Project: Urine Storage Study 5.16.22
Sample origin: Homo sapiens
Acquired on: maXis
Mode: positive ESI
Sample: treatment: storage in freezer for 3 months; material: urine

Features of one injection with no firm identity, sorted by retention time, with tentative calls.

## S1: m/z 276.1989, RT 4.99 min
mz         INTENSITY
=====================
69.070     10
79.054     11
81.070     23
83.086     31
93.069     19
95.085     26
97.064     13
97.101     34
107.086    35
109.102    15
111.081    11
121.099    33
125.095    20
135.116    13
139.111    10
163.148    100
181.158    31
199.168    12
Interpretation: Small ions: 97.101 C7H13+, 83.086 C6H11+, 69.070 C5H9+. Tentative formulas, best first: C14H30NO2S+ 0.74. If right, neutral C14H29NO2S, [M+H]+.

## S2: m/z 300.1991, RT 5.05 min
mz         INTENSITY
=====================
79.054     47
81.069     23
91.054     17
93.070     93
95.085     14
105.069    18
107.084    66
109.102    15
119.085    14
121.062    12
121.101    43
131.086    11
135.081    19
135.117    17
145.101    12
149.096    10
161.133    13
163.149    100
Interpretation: Best ion formula, uncertain: C16H30NO2S+. (p = 0.65)

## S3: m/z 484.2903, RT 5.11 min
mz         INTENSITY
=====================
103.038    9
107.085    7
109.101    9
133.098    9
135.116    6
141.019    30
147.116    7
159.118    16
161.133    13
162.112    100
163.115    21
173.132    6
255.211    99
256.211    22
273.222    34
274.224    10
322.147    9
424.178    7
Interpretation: Best ion formula, uncertain: C25H42NO8+. (p = 0.82)

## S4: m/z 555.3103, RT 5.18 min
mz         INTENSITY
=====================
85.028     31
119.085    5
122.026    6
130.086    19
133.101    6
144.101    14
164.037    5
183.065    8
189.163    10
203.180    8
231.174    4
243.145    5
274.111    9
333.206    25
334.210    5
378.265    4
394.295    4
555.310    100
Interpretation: Small ions: 133.101 C10H13+, 130.086 C6H12NO2+, 85.028 C4H5O2+.

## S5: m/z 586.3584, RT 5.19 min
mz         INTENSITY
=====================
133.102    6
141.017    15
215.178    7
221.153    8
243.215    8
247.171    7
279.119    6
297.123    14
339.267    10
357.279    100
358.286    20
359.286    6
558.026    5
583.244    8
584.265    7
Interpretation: Likely CC(CCC(=O)O)C1CCC2C3C(O)CC4CC(OC5OC(C(=O)O)C(O)C(O)C5O)CCC4(C)C3CCC12C or a close isomer (C30H48O10, [M+NH4]+). (p = 0.74).
Structure candidates for C30H48O10 [M+NH4]+, most likely first: CC(CCC(=O)O)C1CCC2C3C(O)CC4CC(OC5OC(C(=O)O)C(O)C(O)C5O)CCC4(C)C3CCC12C (0.11); chenodeoxycholoyl-24-O-(beta-glucuronate), CC(CCC(=O)OC1OC(C(=O)O)C(O)C(O)C1O)C1CCC2C3C(O)CC4CC(O)CCC4(C)C3CCC12C (0.11); deoxycholic acid 3-glucuronide, CC(CCC(=O)O)C1CCC2C3CCC4CC(OC5OC(C(=O)O)C(O)C(O)C5O)CCC4(C)C3CC(O)C12C (0.05); hyodeoxycholate 6-O-(beta-glucuronate), CC(CCC(=O)O)C1CCC2C3CC(OC4OC(C(=O)O)C(O)C(O)C4O)C4CC(O)CCC4(C)C3CCC12C (0.04); other (0.69)

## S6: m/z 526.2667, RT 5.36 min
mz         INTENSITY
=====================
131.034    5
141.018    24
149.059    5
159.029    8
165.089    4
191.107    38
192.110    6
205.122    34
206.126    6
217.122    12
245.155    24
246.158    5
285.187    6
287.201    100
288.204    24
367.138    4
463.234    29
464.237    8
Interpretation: Likely formula C26H36O10 ([M+NH4]+, ion C26H40NO10+). Likely class: Prenol lipids. (p = 0.88)

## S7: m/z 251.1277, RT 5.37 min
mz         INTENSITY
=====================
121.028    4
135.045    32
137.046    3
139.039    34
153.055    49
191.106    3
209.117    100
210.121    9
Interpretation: Precursor loses C2H2O to 209.117. Likely formula C14H18O4 ([M+H]+, ion C14H19O4+). (p = 0.79)

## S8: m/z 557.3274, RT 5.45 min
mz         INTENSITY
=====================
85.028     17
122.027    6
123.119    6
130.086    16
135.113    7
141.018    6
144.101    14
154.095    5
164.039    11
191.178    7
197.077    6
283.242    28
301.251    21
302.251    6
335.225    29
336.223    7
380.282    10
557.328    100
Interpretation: Small ions: 144.101 C7H14NO2+, 130.086 C6H12NO2+, 85.028 C4H5O2+.
